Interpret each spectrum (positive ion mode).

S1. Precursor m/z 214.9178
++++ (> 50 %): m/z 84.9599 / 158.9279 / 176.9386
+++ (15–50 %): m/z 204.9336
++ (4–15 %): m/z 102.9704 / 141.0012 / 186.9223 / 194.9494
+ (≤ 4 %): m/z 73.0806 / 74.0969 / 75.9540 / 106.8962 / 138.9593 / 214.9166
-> Reads as inorganic or metal-containing ion. Retention time: 107 s.

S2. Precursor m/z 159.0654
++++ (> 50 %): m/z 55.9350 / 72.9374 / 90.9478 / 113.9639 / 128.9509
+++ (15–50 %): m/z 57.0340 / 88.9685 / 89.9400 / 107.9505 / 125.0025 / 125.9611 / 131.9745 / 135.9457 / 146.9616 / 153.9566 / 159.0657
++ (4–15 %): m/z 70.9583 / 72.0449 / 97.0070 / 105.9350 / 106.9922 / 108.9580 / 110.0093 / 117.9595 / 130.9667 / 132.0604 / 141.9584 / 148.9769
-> Tentative composition C7H11O4+. A better scan would help confirm this. Much of the strong signal is not assigned to this ion. Retention time: 109 s.

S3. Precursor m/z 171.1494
++++ (> 50 %): m/z 72.0447 [C3H6NO+ (loss of C6H13N)] / 89.0711 [C3H9N2O+ (loss of C6H10)] / 148.9773 / 171.1494 [precursor]
+++ (15–50 %): m/z 83.0856 [C6H11+ (loss of C3H8N2O)] / 89.9399 / 130.9666
++ (4–15 %): m/z 107.9504 / 125.9610 / 147.9696 / 148.0184
+ (≤ 4 %): m/z 55.0546 / 81.8895 / 93.0867 / 97.0080
-> Tentatively 3-Cyclohexyl-1,1-dimethylurea, CN(C)C(=O)NC1CCCCC1 (C9H18N2O, [M+H]+). Retention time: 115 s.
Candidates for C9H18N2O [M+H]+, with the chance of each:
3-Cyclohexyl-1,1-dimethylurea, CN(C)C(=O)NC1CCCCC1, p=0.60
something else, p=0.40

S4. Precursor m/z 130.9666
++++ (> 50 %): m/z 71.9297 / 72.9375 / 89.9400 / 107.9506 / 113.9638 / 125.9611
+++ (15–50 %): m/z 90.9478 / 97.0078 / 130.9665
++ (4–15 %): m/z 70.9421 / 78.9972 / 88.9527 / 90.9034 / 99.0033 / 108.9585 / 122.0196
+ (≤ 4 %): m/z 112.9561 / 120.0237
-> Probably not a sample metabolite as such: iron adduct ion, FeC2H5NO2+. Retention time: 116 s.

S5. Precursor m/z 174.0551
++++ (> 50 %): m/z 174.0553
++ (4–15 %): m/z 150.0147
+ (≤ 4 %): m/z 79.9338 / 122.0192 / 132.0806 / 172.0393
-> Tentative composition C10H8NO2+. Retention time: 117 s.

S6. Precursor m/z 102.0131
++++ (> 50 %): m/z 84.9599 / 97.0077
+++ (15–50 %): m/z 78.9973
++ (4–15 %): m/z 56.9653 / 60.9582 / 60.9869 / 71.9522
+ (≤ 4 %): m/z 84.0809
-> Reads as inorganic or metal-containing ion. Retention time: 123 s.

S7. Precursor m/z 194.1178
++++ (> 50 %): m/z 135.0442 [C8H7O2+ (loss of C3H9N)] / 194.1177 [precursor]
+++ (15–50 %): m/z 58.0656 [C3H8N+]
+ (≤ 4 %): m/z 107.0491 [C7H7O+ (loss of C4H9NO)] / 188.9249
-> Tentatively (4-carboxyphenyl)methyl-trimethylazanium, C[N+](C)(C)Cc1ccc(C(=O)O)cc1 (C11H16NO2, [M]+). Retention time: 126 s.
Candidates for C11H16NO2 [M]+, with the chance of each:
(4-carboxyphenyl)methyl-trimethylazanium, C[N+](C)(C)Cc1ccc(C(=O)O)cc1, p=0.58
(3-carboxyphenyl)methyl-trimethylazanium, C[N+](C)(C)Cc1cccc(C(=O)O)c1, p=0.06
something else, p=0.36

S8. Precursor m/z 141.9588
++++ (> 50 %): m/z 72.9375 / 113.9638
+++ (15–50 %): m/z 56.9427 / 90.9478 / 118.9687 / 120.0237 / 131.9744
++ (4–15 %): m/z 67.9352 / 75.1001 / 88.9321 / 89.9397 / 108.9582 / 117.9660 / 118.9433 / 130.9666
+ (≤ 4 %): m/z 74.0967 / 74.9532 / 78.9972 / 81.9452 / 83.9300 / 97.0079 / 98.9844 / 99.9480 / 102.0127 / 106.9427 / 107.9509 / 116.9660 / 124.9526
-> Reads as inorganic or metal-containing ion. Retention time: 129 s.

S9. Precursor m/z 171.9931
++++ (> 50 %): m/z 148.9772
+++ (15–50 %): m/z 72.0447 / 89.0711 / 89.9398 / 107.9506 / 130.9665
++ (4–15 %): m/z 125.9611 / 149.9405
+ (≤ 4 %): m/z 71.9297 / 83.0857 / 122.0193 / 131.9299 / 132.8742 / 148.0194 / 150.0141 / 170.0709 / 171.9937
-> Reads as inorganic or metal-containing ion. Retention time: 129 s.

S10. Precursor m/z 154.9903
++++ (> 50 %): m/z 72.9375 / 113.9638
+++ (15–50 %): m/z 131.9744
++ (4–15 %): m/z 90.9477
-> Reads as inorganic or metal-containing ion. Retention time: 133 s.

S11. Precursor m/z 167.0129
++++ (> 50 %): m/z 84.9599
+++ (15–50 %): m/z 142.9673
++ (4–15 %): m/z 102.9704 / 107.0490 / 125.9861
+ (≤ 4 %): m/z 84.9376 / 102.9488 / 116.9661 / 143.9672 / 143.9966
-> Reads as inorganic or metal-containing ion. Retention time: 134 s.

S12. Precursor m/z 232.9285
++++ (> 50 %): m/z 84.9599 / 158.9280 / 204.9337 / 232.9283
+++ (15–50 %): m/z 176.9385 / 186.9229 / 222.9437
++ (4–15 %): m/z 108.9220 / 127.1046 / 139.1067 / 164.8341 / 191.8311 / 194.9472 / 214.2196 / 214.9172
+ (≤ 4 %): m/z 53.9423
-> Reads as inorganic or metal-containing ion. Retention time: 137 s.

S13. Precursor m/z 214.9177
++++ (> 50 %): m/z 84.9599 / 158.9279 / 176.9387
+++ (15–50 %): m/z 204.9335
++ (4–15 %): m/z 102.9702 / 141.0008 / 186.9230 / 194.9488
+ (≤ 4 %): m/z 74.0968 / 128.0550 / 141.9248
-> Reads as inorganic or metal-containing ion. Retention time: 139 s.

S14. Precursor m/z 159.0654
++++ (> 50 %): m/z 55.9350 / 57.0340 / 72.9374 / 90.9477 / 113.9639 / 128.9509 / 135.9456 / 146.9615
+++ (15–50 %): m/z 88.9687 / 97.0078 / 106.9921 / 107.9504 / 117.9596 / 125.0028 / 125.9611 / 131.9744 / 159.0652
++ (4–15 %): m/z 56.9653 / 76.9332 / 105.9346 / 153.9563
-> Tentative composition C7H11O4+. A better scan would help confirm this. Much of the strong signal is not assigned to this ion. Retention time: 140 s.

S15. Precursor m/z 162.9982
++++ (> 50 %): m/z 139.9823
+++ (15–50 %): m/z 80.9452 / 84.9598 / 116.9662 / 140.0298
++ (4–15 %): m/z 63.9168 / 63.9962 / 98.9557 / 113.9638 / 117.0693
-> Reads as inorganic or metal-containing ion. Retention time: 140 s.

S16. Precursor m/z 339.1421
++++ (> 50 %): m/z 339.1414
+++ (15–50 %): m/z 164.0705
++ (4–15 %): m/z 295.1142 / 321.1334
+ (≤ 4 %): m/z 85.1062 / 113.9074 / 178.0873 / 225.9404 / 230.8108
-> Tentative composition C15H24NaO7+. A better scan would help confirm this. Retention time: 141 s.

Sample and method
Sample origin: Mus musculus
Instrument: Q Exactive
Preparation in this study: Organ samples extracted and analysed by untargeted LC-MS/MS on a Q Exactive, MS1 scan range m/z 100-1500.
Sex: female
Dataset: ABX 3D Mouse Plates 22-28
